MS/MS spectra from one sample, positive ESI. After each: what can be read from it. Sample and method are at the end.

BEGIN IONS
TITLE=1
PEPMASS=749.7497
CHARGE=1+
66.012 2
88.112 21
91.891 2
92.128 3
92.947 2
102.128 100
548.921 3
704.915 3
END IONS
By mass alone: 102.128 C6H16N+, 88.112 C5H14N+. Tentative formulas, best first: C48H97N2O3+ (score 0.20, explains 60%). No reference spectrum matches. Observed at 11.5 min. Energy setting: 22.5.

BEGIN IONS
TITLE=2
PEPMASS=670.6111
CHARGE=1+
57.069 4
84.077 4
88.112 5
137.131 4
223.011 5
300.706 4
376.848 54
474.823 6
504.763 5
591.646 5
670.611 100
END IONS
Ion formula C42H81NNaO3+; adduct and structure open. Another ion of the same compound would help confirm this. Observed at 11.5 min. Energy setting: 22.5.

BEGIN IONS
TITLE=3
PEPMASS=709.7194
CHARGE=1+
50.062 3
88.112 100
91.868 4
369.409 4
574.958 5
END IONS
By mass alone: 88.112 C5H14N+. Tentative formulas, best first: C45H93N2O3+ (score 0.19, explains 67%). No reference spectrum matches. Observed at 11.5 min. Energy setting: 22.5.

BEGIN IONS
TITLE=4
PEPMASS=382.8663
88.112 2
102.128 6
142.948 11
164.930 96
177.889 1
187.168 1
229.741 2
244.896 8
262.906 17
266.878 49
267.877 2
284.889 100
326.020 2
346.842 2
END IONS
Likely inorganic or metal-containing ion. Observed at 11.5 min. Energy setting: 22.5.

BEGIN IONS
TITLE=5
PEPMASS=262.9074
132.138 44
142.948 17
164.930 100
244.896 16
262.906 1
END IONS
Likely inorganic or metal-containing ion. Observed at 11.6 min. Energy setting: 22.5.

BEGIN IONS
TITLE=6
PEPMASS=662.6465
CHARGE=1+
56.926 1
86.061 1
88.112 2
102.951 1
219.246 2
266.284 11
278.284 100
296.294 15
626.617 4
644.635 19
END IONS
Mass differences fit H2O to 644.635. Fragment formulas: 644.635 C43H82NO2+, 278.284 C19H36N+. Tentatively the lipid Cer 43:2;O2 (C43H83NO3, [M+H]+). Observed at 11.6 min. Energy setting: 22.5.

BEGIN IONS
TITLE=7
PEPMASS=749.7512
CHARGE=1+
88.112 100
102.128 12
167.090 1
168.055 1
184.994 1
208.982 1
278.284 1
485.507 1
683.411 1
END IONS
By mass alone: 102.128 C6H16N+, 88.112 C5H14N+. Tentative formulas, best first: C48H97N2O3+ (score 0.18, explains 69%). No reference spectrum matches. Observed at 11.6 min. Energy setting: 22.5.

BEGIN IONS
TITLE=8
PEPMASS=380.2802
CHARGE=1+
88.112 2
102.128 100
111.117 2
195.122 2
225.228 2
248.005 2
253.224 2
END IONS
Ion formula probably C22H38NO4+. Observed at 11.6 min. Energy setting: 22.5.

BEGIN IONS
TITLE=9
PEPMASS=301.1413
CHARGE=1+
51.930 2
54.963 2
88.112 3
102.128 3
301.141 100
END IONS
Ion formula C16H22NaO4+; adduct and structure open. Another ion of the same compound would help confirm this. Observed at 11.7 min. Energy setting: 22.5.

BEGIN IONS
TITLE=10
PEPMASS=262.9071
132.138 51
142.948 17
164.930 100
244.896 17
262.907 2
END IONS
Likely inorganic or metal-containing ion. Observed at 11.7 min. Energy setting: 22.5.

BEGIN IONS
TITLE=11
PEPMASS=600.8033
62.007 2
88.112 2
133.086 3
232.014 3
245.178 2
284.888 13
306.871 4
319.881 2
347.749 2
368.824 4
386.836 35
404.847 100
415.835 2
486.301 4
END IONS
Likely inorganic or metal-containing ion. Observed at 11.8 min. Energy setting: 22.5.

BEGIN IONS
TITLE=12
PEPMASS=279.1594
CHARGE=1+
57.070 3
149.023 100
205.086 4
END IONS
Ion C16H23O4+, likely [M+H]+ of C16H22O4; structure open. Observed at 11.8 min. Energy setting: 22.5.
Possible structures for C16H22O4 [M+H]+ (probability): Dibutyl phthalate, CCCCOC(=O)c1ccccc1C(=O)OCCCC: 0.44; Diisobutyl phthalate, CC(C)COC(=O)c1ccccc1C(=O)OCC(C)C: 0.08; Butyl isobutyl phthalate, CCCCOC(=O)c1ccccc1C(=O)OCC(C)C: 0.06; Octyl hydrogen phthalate, CCCCCCCCOC(=O)c1ccccc1C(=O)O: 0.05; other: 0.37

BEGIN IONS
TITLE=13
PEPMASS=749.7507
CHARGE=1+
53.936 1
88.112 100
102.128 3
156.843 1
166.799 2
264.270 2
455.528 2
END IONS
By mass alone: 88.112 C5H14N+. Tentative formulas, best first: C48H97N2O3+ (score 0.53, explains 73%). Top candidate: [M+H]+ of C48H96N2O3. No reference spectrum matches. Observed at 11.8 min. Energy setting: 22.5.

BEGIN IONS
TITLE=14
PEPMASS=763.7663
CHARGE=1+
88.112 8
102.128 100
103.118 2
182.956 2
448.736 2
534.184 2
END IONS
By mass alone: 102.128 C6H16N+, 88.112 C5H14N+. Formula: undetermined. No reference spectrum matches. Observed at 11.8 min. Energy setting: 22.5.

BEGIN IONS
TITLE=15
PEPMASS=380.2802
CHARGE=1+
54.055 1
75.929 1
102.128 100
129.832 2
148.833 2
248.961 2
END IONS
Ion formula probably C22H38NO4+. Observed at 11.8 min. Energy setting: 22.5.

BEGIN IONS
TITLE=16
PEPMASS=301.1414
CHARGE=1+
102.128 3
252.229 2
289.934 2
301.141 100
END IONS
Ion formula C16H22NaO4+; adduct and structure open. Another ion of the same compound would help confirm this. Observed at 11.8 min. Energy setting: 22.5.

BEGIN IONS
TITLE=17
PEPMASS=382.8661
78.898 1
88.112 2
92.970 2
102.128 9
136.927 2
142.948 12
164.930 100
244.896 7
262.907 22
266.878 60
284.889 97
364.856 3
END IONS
Likely inorganic or metal-containing ion. Observed at 11.8 min. Energy setting: 22.5.

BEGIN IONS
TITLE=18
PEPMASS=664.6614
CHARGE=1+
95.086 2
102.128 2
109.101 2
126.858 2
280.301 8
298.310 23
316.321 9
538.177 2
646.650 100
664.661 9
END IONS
Mass differences fit H2O to 646.650. Fragments: 646.650 C43H84NO2+, 316.321 C19H42NO2+, 298.310 C19H40NO+, 280.301 C19H38N+. Tentatively the lipid Cer 43:1;O2 (C43H85NO3, [M+H]+). Observed at 11.9 min. Energy setting: 22.5.

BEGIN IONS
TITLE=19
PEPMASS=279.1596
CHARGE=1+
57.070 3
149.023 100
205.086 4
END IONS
Ion C16H23O4+, likely [M+H]+ of C16H22O4; structure open. Observed at 11.9 min. Energy setting: 22.5.
Possible structures for C16H22O4 [M+H]+ (probability): Dibutyl phthalate, CCCCOC(=O)c1ccccc1C(=O)OCCCC: 0.44; Diisobutyl phthalate, CC(C)COC(=O)c1ccccc1C(=O)OCC(C)C: 0.08; Butyl isobutyl phthalate, CCCCOC(=O)c1ccccc1C(=O)OCC(C)C: 0.06; Octyl hydrogen phthalate, CCCCCCCCOC(=O)c1ccccc1C(=O)O: 0.05; other: 0.37

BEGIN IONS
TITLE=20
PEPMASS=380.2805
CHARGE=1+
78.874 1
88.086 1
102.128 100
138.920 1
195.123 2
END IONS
Ion formula probably C22H38NO4+. Observed at 11.9 min. Energy setting: 22.5.

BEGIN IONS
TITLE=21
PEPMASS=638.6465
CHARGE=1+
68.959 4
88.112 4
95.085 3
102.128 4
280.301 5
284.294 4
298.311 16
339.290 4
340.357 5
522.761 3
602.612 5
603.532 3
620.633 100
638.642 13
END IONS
Mass differences fit H2O to 620.633. Probably Cer 41:0;O2, C41H83NO3, as [M+H]+. Observed at 11.9 min. Energy setting: 22.5.

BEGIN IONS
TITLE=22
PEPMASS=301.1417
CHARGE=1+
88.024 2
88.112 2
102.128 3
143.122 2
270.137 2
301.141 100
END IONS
Ion formula C16H22NaO4+; adduct and structure open. Another ion of the same compound would help confirm this. Observed at 11.9 min. Energy setting: 22.5.

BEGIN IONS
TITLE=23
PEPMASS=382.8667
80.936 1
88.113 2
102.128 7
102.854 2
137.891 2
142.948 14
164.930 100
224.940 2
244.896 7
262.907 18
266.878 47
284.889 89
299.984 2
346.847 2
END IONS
Likely inorganic or metal-containing ion. Observed at 12.0 min. Energy setting: 22.5.

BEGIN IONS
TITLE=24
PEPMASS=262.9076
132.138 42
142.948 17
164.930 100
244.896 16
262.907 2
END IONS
Likely inorganic or metal-containing ion. Observed at 12.0 min. Energy setting: 22.5.

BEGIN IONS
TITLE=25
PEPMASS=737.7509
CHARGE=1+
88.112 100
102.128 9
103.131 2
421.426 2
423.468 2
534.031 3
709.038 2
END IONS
Tentative formulas, best first: C47H97N2O3+ (score 0.85, explains 78%). Top candidate: [M+H]+ of C47H96N2O3. If C47H97N2O3+: assigned ions: 102.128 C6H16N+, 88.112 C5H14N+. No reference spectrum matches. Observed at 12.0 min. Energy setting: 22.5.

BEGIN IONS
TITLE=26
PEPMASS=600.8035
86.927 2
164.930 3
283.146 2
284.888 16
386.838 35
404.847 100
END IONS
Likely inorganic or metal-containing ion. Observed at 12.0 min. Energy setting: 22.5.

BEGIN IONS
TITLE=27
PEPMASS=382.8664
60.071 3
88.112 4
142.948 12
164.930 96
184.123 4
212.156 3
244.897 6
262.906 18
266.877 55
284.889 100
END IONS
Likely inorganic or metal-containing ion. Observed at 12.1 min. Energy setting: 22.5.

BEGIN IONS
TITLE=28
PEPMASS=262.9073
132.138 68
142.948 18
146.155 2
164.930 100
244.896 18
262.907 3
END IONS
Likely inorganic or metal-containing ion. Observed at 12.1 min. Energy setting: 22.5.

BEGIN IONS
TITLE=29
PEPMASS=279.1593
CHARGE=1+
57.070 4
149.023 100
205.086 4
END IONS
Ion C16H23O4+, likely [M+H]+ of C16H22O4; structure open. Observed at 12.2 min. Energy setting: 22.5.
Possible structures for C16H22O4 [M+H]+ (probability): Dibutyl phthalate, CCCCOC(=O)c1ccccc1C(=O)OCCCC: 0.44; Diisobutyl phthalate, CC(C)COC(=O)c1ccccc1C(=O)OCC(C)C: 0.06; Butyl isobutyl phthalate, CCCCOC(=O)c1ccccc1C(=O)OCC(C)C: 0.06; Octyl hydrogen phthalate, CCCCCCCCOC(=O)c1ccccc1C(=O)O: 0.04; other: 0.40

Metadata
Species: Homo sapiens
MS platform: Thermo Q Exactive Orbitrap
Material: HepG2 cells
Treatment: untreated control
Method: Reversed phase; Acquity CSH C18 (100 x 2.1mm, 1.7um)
Strain: HepG2
Time: 24 h
Study: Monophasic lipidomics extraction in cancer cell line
